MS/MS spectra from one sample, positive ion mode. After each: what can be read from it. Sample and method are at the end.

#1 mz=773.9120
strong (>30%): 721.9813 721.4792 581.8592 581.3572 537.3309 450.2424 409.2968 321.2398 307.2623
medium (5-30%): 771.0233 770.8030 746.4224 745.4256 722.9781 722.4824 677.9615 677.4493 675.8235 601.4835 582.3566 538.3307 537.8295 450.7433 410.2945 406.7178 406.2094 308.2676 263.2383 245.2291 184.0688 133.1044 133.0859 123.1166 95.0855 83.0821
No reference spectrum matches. Formula: undetermined. By mass alone: 123.1166 C9H15+, 95.0855 C7H11+. Observed at 13.1 min.

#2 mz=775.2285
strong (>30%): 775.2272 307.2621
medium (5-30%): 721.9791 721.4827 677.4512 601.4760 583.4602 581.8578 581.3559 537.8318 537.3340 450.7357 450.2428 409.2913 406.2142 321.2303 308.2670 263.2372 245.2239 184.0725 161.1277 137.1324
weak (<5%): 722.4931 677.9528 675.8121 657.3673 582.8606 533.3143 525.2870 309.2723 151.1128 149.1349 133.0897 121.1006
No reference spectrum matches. Formula: undetermined. By mass alone: 137.1324 C10H17+, 121.1006 C9H13+. Observed at 13.1 min.

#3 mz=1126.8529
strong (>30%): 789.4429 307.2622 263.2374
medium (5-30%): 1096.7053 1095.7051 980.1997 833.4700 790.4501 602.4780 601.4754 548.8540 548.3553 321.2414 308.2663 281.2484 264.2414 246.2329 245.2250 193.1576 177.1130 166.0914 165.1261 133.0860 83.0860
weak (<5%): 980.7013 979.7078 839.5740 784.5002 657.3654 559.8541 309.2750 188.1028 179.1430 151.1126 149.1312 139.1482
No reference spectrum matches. Formula: undetermined. By mass alone: 83.0860 C6H11+. Observed at 13.1 min.

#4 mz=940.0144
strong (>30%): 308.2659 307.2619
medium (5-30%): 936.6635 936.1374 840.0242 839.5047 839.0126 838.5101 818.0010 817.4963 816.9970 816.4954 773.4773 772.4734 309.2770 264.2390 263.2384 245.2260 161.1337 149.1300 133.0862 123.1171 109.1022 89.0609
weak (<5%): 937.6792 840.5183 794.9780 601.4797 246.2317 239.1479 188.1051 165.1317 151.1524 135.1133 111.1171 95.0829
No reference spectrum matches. Formula: undetermined. By mass alone: 123.1171 C9H15+. Observed at 13.1 min.

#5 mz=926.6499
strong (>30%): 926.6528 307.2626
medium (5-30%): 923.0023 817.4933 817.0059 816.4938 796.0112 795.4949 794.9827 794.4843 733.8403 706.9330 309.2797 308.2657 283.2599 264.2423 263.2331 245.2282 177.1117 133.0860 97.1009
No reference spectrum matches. Formula: undetermined. By mass alone: 97.1009 C7H13+. Observed at 13.0 min.

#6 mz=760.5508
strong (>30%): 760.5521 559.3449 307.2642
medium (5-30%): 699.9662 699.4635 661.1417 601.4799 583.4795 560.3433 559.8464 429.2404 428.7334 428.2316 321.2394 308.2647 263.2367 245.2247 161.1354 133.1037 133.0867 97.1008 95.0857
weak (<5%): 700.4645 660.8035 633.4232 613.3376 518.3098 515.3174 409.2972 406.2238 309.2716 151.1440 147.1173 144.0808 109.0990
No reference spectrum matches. Formula: undetermined. By mass alone: 147.1173 C11H15+, 144.0808 C10H10N+, 97.1008 C7H13+, 95.0857 C7H11+. Observed at 13.1 min.

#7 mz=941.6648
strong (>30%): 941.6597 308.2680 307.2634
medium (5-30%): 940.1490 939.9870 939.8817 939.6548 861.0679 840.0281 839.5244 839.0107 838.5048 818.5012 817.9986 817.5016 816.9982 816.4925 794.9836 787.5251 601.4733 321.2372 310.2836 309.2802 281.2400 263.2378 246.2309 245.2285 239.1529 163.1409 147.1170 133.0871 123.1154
Best ion formula, uncertain: C56H94O9P+. Observed at 13.0 min.
Peaks: 941.6597 C56H94O9P+ precursor | 787.5251 C46H76O8P+ | 601.4733 C38H66O3P+ | 309.2802 C20H37O2+ | 147.1170 C11H15+

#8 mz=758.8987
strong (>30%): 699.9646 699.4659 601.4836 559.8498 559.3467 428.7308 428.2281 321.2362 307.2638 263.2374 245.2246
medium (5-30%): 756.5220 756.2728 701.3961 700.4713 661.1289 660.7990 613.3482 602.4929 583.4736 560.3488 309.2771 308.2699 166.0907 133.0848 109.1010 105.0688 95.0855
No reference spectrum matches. Formula: undetermined. By mass alone: 109.1010 C8H13+, 95.0855 C7H11+. Observed at 13.1 min.

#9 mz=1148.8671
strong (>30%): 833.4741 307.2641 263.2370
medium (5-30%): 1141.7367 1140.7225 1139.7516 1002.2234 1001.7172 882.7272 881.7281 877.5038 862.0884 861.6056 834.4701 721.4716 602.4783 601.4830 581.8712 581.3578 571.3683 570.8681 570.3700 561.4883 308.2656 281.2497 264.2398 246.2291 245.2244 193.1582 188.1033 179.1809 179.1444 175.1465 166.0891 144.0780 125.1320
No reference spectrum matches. Formula: undetermined. By mass alone: 125.1320 C9H17+. Observed at 12.5 min.

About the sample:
MS platform: maXis
Method: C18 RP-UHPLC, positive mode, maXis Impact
Run type: blank
Title: GFOP - Food - Plate15 grain
